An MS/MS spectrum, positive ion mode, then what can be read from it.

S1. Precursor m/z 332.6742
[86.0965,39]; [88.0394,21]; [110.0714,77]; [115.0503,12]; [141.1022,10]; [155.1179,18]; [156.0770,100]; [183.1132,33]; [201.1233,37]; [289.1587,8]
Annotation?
Small ions: 115.0503 C4H7N2O2+, 110.0714 C5H8N3+, 88.0394 C3H6NO2+, 86.0965 C5H12N+. Often a marker: 110.0714 (histidine immonium), 86.0965 (leucine or isoleucine immonium); isomers are possible. The spectrum may be mixed. tR 6.1 min. CE 32.

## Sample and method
Instrument: Thermo Q Exactive HF-X Orbitrap
Preparation in this study: Seminal plasma (50 µL) extracted with methanol containing tryptophan-d5, dried, reconstituted in water-methanol; reversed-phase UPLC HSS T3 C18, Q Exactive HF-X Orbitrap.
Sample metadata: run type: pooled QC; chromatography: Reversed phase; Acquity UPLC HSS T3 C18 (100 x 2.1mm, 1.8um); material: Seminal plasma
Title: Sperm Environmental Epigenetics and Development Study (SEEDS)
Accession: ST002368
